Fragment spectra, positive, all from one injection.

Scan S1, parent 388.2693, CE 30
- MAJOR [over 10%]: 58.9920 / 88.1120 [C5H14N+] / 127.1132 / 176.9732 / 268.7838
Interpretation: Best ion formula, uncertain: C20H38NO6+. This scan alone may not settle the call. (p = 0.88). RT = 19.7 min

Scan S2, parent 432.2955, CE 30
- MAJOR [over 10%]: 88.1060 / 88.1120 [C5H14N+] / 102.1276 [C6H16N+] / 119.8470 / 134.8746 / 159.0653 [C7H11O4+] / 241.9262
Interpretation: Best ion formula, uncertain: C22H42NO7+. (p = 0.72) The spectrum may be mixed. RT = 19.7 min.
Candidates for C22H38O7 [M+NH4]+, with the chance of each: 0.14 Ascorbyl palmitate, CCCCCCCCCCCCCCCC(=O)OCC(O)C1OC(=O)C(O)=C1O | 0.86 something else

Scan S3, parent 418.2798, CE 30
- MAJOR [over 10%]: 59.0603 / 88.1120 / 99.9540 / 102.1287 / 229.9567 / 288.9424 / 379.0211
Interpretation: Best ion formula, uncertain: C21H40NO7+. This scan alone may not settle the call. The spectrum may be mixed. RT = 19.7 min

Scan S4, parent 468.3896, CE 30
- MAJOR [over 10%]: 88.1119 / 89.0599 / 133.0859 / 219.7657 / 245.8330 / 283.1746 [C12H27O7+] / 296.1552
Interpretation: Best ion formula, uncertain: C24H54NO7+. (p = 0.77). RT = 19.7 min

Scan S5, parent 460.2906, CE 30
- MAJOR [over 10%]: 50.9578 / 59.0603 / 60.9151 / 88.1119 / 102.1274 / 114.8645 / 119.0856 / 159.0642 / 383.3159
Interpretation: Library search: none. No formula scored well. Small ions: 119.0856 C9H11+, 102.1274 C6H16N+, 88.1119 C5H14N+, 59.0603 C2H7N2+. The spectrum may be mixed. RT = 19.7 min

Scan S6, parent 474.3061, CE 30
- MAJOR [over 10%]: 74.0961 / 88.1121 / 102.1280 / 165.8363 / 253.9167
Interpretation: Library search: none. Formula candidates: C24H44NO8+, score 0.74. Small ions: 102.1280 C6H16N+, 88.1121 C5H14N+, 74.0961 C4H12N+. The spectrum may be mixed. RT = 19.7 min

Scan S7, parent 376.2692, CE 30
- MAJOR [over 10%]: 88.1121 [C5H14N+] / 195.1620 / 254.1560
Interpretation: Best ion formula, uncertain: C19H38NO6+. This scan alone may not settle the call. (p = 0.89) The spectrum may be mixed. RT = 19.7 min

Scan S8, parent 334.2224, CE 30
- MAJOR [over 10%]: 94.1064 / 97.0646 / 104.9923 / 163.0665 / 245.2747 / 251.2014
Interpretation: Best ion formula, uncertain: C16H32NO6+. This scan alone may not settle the call. Some main peaks are unassigned, so the spectrum may be mixed. The spectrum may be mixed. RT = 19.8 min

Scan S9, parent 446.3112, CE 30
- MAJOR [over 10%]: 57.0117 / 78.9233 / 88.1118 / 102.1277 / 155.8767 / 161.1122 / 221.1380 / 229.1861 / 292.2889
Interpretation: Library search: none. Formula candidates: C23H44NO7+, score 0.46. Small ions: 102.1277 C6H16N+, 88.1118 C5H14N+. The spectrum may be mixed. RT = 19.8 min

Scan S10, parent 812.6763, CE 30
- MAJOR [over 10%]: 95.0853 [C7H11+] / 97.1011 [C7H13+] / 109.1013 [C8H13+] / 121.1012 [C9H13+] / 135.1167 [C10H15+] / 231.1773 / 325.2755 [C23H35N+•] / 527.4099 [C34H55O4+] / 547.4705 [C35H63O4+] / 555.4407 [C36H59O4+]
Interpretation: Best ion formula, uncertain: C51H90NO6+. RT = 19.8 min

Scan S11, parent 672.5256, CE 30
- MAJOR [over 10%]: 84.0573 / 89.0598 [C4H9O2+] / 133.0859 [C6H13O3+] / 137.1740 / 173.0951 [C12H13O+] / 177.1122 [C8H17O4+]
Interpretation: Ion C34H74NO11+, likely [M+NH4]+ of C34H70O11; structure open. (p = 0.82). RT = 19.8 min.
Candidates for C34H70O11 [M+NH4]+, with the chance of each: 0.35 CCCCCCCCCCCCCCOCCOCCOCCOCCOCCOCCOCCOCCOCCOCCO | 0.65 something else

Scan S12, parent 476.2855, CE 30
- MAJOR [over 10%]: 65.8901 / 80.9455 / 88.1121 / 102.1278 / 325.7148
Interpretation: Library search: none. Formula candidates: C23H42NO9+, score 0.30. Small ions: 102.1278 C6H16N+, 88.1121 C5H14N+. The spectrum may be mixed. RT = 19.8 min

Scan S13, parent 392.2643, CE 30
- MAJOR [over 10%]: 71.0853 [C5H11+] / 88.1119 [C5H14N+] / 149.0231 [C8H5O3+] / 150.0265 / 167.0337 [C8H7O4+]
- MINOR [up to 10%]: 57.0699 [C4H9+] / 168.0367
Interpretation: Best ion formula, uncertain: C19H38NO7+. Another ion of the same compound would help confirm this. (p = 0.75) The spectrum may be mixed. RT = 19.8 min

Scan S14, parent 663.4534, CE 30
- MAJOR [over 10%]: 439.2038 [C26H32O4P+] / 495.2658 [C30H40O4P+] / 551.3291 [C34H48O4P+] / 607.3917 [C38H56O4P+ (C4H8 lost)]
- MINOR [up to 10%]: 75.0601 / 184.0732 / 496.2689 / 518.4044 / 552.3456 / 663.4612
Interpretation: [M+H]+ of C42H63O4P, probably Tris(2,4-di-tert-butylphenyl)phosphate, CC(C)(C)c1ccc(OP(=O)(Oc2ccc(C(C)(C)C)cc2C(C)(C)C)Oc2ccc(C(C)(C)C)cc2C(C)(C)C)c(C(C)(C)C)c1. (p = 0.79). RT = 19.8 min.
Candidates for C42H63O4P [M+H]+, with the chance of each: 0.79 Tris(2,4-di-tert-butylphenyl)phosphate, CC(C)(C)c1ccc(OP(=O)(Oc2ccc(C(C)(C)C)cc2C(C)(C)C)Oc2ccc(C(C)(C)C)cc2C(C)(C)C)c(C(C)(C)C)c1 | 0.04 tris(3,5-ditert-butylphenyl) phosphate, CC(C)(C)c1cc(OP(=O)(Oc2cc(C(C)(C)C)cc(C(C)(C)C)c2)Oc2cc(C(C)(C)C)cc(C(C)(C)C)c2)cc(C(C)(C)C)c1 | 0.17 something else

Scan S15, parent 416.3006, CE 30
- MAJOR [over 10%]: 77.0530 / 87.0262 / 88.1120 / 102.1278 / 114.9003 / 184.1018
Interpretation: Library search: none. Formula candidates: C22H42NO6+, score 0.46. Small ions: 102.1278 C6H16N+, 88.1120 C5H14N+. The spectrum may be mixed. RT = 19.8 min

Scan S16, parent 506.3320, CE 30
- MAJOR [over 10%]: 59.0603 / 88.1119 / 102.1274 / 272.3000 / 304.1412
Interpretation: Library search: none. No formula scored well. Small ions: 102.1274 C6H16N+, 88.1119 C5H14N+, 59.0603 C2H7N2+. RT = 19.8 min

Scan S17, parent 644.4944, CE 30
- MAJOR [over 10%]: 77.9696 / 89.0594 [C4H9O2+] / 133.0856 [C6H13O3+] / 177.1131 / 342.8975 / 493.2350
Interpretation: Ion C32H70NO11+, likely [M+NH4]+ of C32H66O11; structure open. (p = 0.85). RT = 19.8 min.
Candidates for C32H66O11 [M+NH4]+, with the chance of each: 0.37 CCCCCCCCCCCCOCCOCCOCCOCCOCCOCCOCCOCCOCCOCCO | 0.06 CC(C)CC(C)CC(CC(C)C)OCCOCCOCCOCCOCCOCCOCCOCCOCCOCCO | 0.04 CCCCCCCCCCC(C)OCCOCCOCCOCCOCCOCCOCCOCCOCCOCCO (in silico) | 0.53 something else

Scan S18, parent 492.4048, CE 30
- MAJOR [over 10%]: 102.1275 [C6H16N+]
- MINOR [up to 10%]: 59.0605 / 60.0681 / 88.1121 [C5H14N+] / 122.8439 / 380.3833
Interpretation: Best ion formula, uncertain: C30H54NO4+. (p = 0.65). RT = 19.8 min

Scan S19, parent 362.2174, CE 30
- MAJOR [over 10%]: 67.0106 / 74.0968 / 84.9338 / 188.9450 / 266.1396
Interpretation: Best ion formula, uncertain: C17H32NO7+. This scan alone may not settle the call. Some main peaks are unassigned, so the spectrum may be mixed. RT = 19.8 min

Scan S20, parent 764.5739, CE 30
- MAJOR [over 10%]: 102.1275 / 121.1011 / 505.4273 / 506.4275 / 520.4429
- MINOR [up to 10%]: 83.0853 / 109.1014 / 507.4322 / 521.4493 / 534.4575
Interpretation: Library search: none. No formula scored well. Small ions: 121.1011 C9H13+, 109.1014 C8H13+, 102.1275 C6H16N+, 83.0853 C6H11+. The spectrum may be mixed. RT = 19.8 min

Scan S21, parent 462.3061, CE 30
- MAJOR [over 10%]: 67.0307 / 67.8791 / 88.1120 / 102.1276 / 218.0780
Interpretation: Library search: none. Formula candidates: C23H44NO8+, score 0.62. Small ions: 102.1276 C6H16N+, 88.1120 C5H14N+. RT = 19.8 min

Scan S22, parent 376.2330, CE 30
- MAJOR [over 10%]: 54.9532 / 88.1056 / 88.1117 [C5H14N+] / 370.0836
Interpretation: Best ion formula, uncertain: C18H34NO7+. This scan alone may not settle the call. (p = 0.78) The spectrum may be mixed. RT = 19.8 min

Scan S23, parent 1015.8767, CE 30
- MAJOR [over 10%]: 307.3007 / 310.3096 [C20H40NO+] / 560.5834 / 609.5234 / 658.5547 / 801.5605 / 867.7818
- MINOR [up to 10%]: 161.1334 / 428.0074
Interpretation: Best ion formula, uncertain: C59H120N2O8P+. (p = 0.58). RT = 19.8 min

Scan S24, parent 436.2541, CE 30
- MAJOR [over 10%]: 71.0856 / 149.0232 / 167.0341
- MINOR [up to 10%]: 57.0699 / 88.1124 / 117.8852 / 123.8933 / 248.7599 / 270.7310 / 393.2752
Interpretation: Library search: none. No formula scored well. Small ions: 88.1124 C5H14N+, 71.0856 C5H11+, 57.0699 C4H9+. The spectrum may be mixed. RT = 19.8 min

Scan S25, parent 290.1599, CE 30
- MAJOR [over 10%]: 127.0755 [C7H11O2+] / 166.8632 / 169.0852 [C9H13O3+] / 187.9770 / 205.9874 / 227.1266 [C12H19O4+ (CH5NO2 lost)]
Interpretation: Best ion formula, uncertain: C13H24NO6+. This spectrum alone may not be enough to confirm it. (p = 0.77). RT = 19.8 min

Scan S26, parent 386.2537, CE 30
- MAJOR [over 10%]: 61.9925 / 88.1119 [C5H14N+] / 109.0648 [C7H9O+] / 120.0887 / 221.8897 / 261.7286 / 322.1933
Interpretation: Best ion formula, uncertain: C20H36NO6+. (p = 0.58) The spectrum may be mixed. RT = 19.8 min

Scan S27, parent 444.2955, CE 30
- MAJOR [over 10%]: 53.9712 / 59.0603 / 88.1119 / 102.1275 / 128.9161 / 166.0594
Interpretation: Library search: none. No formula scored well. Small ions: 102.1275 C6H16N+, 88.1119 C5H14N+, 59.0603 C2H7N2+. The spectrum may be mixed. RT = 19.8 min

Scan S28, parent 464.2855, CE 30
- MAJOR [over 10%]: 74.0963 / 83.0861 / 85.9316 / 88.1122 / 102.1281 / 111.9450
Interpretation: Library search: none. Formula candidates: C22H42NO9+, score 0.59. Under C22H42NO9+: peaks explained: 102.1281 C6H16N+, 88.1122 C5H14N+, 83.0861 C6H11+, 74.0963 C4H12N+. The spectrum may be mixed. RT = 19.8 min

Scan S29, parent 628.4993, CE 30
- MAJOR [over 10%]: 89.0598 [C4H9O2+] / 100.0097 / 133.0859 [C6H13O3+] / 140.1864 / 177.1127 [C8H17O4+] / 244.7969 / 307.7248
Interpretation: Tentatively CCCCCCCCCCCCCCOCCOCCOCCOCCOCCOCCOCCOCCOCCO or a related isomer (C32H66O10, [M+NH4]+). (p = 0.62). RT = 19.8 min.
Candidates for C32H66O10 [M+NH4]+, with the chance of each: 0.62 CCCCCCCCCCCCCCOCCOCCOCCOCCOCCOCCOCCOCCOCCO | 0.38 something else

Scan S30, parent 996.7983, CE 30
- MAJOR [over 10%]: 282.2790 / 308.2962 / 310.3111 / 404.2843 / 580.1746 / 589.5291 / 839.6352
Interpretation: Composition C58H111NO9P+; not identified further. This scan alone may not settle the call. RT = 19.8 min

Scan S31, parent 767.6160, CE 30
- MAJOR [over 10%]: 527.4081 [C34H55O4+] / 767.6160 [C47H84NaO6+ (precursor)]
- MINOR [up to 10%]: 121.1012 [C9H13+] / 241.1164 / 297.2419 [C18H33O3+] / 505.4287 / 541.4205 [C33H58NaO4+]
Interpretation: Best ion formula, uncertain: C47H84NaO6+. RT = 19.8 min

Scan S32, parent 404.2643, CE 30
- MAJOR [over 10%]: 74.0962 [C4H12N+] / 88.1117 [C5H14N+] / 243.1786 / 313.9144
Interpretation: Best ion formula, uncertain: C20H38NO7+. This scan alone may not settle the call. (p = 0.83). RT = 19.8 min

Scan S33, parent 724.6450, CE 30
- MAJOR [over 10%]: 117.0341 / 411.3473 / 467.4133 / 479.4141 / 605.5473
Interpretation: Best ion formula, uncertain: C44H86NO6+. RT = 19.8 min

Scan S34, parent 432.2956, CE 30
- MAJOR [over 10%]: 70.9030 / 88.1120 [C5H14N+] / 102.1273 [C6H16N+] / 159.0652 [C7H11O4+] / 393.8471
Interpretation: Best ion formula, uncertain: C22H42NO7+. This scan alone may not settle the call. (p = 0.88) The spectrum may be mixed. RT = 19.8 min

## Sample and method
Organism or sample type: Caenorhabditis elegans
Acquired on: Thermo Orbitrap ID-X Tribrid
Sample metadata: material: whole worms (day 1 adults); medium: NGM plates with OP50, 51 mM NaCl; method: positive mode lipidomics, C18; time: day 1 adult; genotype: osm-8(dr170) mutant; sample source: C.Elegans tissue
Title: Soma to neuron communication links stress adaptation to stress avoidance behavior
